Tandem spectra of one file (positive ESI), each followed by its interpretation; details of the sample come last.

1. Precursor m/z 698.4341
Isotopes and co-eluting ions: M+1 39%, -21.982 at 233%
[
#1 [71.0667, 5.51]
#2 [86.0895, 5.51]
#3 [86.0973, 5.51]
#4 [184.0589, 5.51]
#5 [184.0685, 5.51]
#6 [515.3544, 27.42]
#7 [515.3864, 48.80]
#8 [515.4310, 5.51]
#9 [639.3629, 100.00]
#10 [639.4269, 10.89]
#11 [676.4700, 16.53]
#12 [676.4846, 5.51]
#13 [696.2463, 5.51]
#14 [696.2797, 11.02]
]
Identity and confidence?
Ion C35H66NNaO9P+, likely [M+Na]+ of C35H66NO9P; structure open. A better scan would help confirm this. Estimated probability 0.74. RT = 2.6 min

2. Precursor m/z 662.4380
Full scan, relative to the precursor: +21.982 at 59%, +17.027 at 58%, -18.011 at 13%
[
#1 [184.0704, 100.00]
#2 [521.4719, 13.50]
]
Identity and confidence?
Best ion formula, uncertain: C34H65NO9P+. A better scan would help confirm this. RT = 2.6 min

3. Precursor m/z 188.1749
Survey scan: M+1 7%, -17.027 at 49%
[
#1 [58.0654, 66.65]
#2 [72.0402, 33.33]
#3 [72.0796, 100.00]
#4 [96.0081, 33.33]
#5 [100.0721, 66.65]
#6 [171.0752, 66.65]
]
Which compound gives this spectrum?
Composition C9H22N3O+; not identified further. A better scan would help confirm this. RT = 2.6 min

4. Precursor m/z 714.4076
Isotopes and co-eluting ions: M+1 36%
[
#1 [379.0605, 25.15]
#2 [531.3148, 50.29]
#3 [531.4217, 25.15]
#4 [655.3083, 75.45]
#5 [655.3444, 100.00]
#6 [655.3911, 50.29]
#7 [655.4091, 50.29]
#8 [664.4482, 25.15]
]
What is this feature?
Best ion formula, uncertain: C35H66KNO9P+. Another ion of the same compound would help confirm this. RT = 2.6 min

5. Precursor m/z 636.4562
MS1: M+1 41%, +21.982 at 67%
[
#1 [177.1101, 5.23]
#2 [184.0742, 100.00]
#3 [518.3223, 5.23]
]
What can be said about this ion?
Likely the lipid PC 25:0 (C33H66NO8P, [M+H]+). Estimated probability 0.81. RT = 2.6 min

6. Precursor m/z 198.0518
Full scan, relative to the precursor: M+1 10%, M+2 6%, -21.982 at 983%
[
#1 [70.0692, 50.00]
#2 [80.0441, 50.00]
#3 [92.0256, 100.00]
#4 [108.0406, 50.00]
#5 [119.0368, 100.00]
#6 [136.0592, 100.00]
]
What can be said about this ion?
Composition C10H9NNaO2+; not identified further. Another ion of the same compound would help confirm this. RT = 2.6 min

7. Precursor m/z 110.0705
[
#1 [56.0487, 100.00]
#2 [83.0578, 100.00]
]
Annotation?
Ion C5H8N3+, likely [M+H]+ of C5H7N3; structure open. A better scan would help confirm this. Estimated probability 0.84. RT = 2.6 min.
Structure candidates for C5H7N3 [M+H]+, most likely first: 14% 3,4-diaminopyridine, N=c1cc[nH]cc1N; 5% 2,3-Diaminopyridine, Nc1cccnc1N; 81% something else

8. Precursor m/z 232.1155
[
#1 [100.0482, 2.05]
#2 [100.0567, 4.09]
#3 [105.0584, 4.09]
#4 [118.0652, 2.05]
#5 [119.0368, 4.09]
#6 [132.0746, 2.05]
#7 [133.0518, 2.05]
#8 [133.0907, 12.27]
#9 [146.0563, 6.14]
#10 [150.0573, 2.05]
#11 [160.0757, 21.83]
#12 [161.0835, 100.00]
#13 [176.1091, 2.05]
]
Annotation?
Composition C8H19NNaO5+; not identified further. Another ion of the same compound would help confirm this. Some main peaks are unassigned, so the spectrum may be mixed. The spectrum may be mixed. RT = 2.7 min

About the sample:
Organism: Homo sapiens
MS platform: ABI Sciex 6600 TripleTOF
This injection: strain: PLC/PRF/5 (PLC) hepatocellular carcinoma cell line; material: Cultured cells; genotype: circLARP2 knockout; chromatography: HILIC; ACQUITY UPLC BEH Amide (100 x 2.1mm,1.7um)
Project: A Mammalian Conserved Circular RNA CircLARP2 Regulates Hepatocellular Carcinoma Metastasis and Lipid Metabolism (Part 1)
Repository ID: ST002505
